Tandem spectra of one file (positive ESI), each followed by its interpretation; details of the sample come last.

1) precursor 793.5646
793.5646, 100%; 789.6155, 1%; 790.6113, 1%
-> Tentative composition C40H82NaO13+. Another ion of the same compound would help confirm this. RT 7.6 min.

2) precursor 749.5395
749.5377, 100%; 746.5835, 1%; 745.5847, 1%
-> Tentative composition C38H78NaO12+. Another ion of the same compound would help confirm this. RT 7.6 min.

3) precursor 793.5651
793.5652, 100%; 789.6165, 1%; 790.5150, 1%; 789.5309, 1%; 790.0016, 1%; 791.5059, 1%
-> Tentative composition C40H82NaO13+. Another ion of the same compound would help confirm this. RT 7.6 min.

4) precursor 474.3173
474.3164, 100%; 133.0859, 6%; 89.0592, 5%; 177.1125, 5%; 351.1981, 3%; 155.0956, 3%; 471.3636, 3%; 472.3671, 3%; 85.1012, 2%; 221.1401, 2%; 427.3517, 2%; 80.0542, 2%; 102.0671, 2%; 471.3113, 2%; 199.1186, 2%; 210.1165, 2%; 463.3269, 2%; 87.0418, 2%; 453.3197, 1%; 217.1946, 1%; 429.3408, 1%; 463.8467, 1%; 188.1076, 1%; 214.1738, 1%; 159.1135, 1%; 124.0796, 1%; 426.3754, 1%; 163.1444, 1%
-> Small ions: 133.0859 C6H13O3+, 89.0592 C4H9O2+, 85.1012 C6H13+. No confident formula. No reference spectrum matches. RT 7.5 min.

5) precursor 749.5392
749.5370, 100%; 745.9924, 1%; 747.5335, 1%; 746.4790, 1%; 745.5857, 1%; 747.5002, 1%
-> Tentative composition C38H78NaO12+. Another ion of the same compound would help confirm this. RT 7.6 min.

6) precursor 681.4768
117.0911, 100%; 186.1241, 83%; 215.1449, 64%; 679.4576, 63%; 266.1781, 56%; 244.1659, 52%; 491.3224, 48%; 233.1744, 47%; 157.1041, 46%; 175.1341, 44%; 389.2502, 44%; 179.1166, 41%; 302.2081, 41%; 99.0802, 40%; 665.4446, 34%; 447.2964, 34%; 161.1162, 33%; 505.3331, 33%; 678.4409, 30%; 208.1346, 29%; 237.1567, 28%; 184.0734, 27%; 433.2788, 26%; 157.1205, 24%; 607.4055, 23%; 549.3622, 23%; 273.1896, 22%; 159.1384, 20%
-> Small ions: 159.1384 C9H19O2+, 117.0911 C6H13O2+, 99.0802 C6H11O+. No confident formula. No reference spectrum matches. RT 7.6 min.

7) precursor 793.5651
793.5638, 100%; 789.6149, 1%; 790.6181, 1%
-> Tentative composition C40H82NaO13+. Another ion of the same compound would help confirm this. RT 7.6 min.

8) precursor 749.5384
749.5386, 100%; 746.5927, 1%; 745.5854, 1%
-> Tentative composition C38H78NaO12+. Another ion of the same compound would help confirm this. RT 7.6 min.

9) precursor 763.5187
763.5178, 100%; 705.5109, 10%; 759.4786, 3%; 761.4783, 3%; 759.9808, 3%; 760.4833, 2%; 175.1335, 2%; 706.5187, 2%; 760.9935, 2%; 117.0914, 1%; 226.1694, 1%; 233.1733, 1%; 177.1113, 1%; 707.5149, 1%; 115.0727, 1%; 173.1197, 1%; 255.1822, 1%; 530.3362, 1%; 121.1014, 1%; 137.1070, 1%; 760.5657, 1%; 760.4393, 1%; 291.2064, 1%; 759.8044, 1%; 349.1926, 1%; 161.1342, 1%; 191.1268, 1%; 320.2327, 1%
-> Small ions: 137.1070 C8H13N2+, 121.1014 C9H13+, 117.0914 C6H13O2+. No confident formula. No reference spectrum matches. RT 7.6 min.

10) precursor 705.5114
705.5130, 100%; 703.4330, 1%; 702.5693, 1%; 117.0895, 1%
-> Tentative composition C36H74NaO11+. Another ion of the same compound would help confirm this. RT 7.7 min.

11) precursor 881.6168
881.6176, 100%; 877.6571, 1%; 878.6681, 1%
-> Ion formula C44H90NaO15+; adduct and structure open. Another ion of the same compound would help confirm this. RT 7.6 min.

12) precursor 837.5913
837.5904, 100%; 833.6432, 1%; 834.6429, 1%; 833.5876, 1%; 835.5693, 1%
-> Tentative composition C42H86NaO14+. Another ion of the same compound would help confirm this. RT 7.6 min.

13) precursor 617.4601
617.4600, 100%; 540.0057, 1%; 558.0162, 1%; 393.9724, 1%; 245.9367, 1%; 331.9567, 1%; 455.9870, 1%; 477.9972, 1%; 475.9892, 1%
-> Tentative composition C32H66NaO9+. Another ion of the same compound would help confirm this. RT 7.7 min.

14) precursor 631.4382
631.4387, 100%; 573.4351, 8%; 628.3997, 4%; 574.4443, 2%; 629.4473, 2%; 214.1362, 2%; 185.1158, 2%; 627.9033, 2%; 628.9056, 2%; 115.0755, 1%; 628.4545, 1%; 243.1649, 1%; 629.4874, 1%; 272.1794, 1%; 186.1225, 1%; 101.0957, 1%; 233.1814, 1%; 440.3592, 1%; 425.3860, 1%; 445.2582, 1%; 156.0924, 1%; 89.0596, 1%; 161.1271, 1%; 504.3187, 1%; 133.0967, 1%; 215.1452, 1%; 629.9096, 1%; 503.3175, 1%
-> Tentative composition C32H64NaO10+. This scan alone may not settle the call. RT 7.6 min.

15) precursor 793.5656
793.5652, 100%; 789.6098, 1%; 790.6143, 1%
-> Tentative composition C40H82NaO13+. Another ion of the same compound would help confirm this. RT 7.6 min.

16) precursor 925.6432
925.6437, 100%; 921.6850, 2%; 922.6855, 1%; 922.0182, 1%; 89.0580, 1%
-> Tentative composition C46H94NaO16+. Another ion of the same compound would help confirm this. RT 7.5 min.

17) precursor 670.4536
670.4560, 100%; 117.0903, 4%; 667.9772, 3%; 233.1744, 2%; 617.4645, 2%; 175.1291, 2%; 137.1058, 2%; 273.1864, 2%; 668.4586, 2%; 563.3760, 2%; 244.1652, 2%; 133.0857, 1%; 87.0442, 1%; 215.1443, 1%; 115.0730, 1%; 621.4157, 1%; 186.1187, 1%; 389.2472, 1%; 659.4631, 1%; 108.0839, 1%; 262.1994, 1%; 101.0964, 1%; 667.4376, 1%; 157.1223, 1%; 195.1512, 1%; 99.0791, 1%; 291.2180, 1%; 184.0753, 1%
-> Small ions: 157.1223 C9H17O2+, 133.0857 C6H13O3+, 101.0964 C6H13O+, 87.0442 C4H7O2+. No confident formula. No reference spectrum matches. RT 7.7 min.

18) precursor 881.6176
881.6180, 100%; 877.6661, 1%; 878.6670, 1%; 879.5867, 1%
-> Tentative composition C44H90NaO15+. Another ion of the same compound would help confirm this. RT 7.6 min.

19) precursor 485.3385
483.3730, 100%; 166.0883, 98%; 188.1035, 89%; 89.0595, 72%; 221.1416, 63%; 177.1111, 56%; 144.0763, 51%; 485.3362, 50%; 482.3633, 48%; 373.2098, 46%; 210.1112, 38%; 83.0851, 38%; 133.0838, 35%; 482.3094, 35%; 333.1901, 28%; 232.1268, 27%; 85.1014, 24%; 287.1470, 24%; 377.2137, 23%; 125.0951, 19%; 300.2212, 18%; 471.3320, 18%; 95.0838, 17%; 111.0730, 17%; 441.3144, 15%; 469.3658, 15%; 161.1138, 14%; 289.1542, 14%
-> Small ions: 144.0763 C5H10N3O2+, 89.0595 C4H9O2+, 85.1014 C6H13+, 83.0851 C6H11+. No confident formula. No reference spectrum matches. RT 7.5 min.
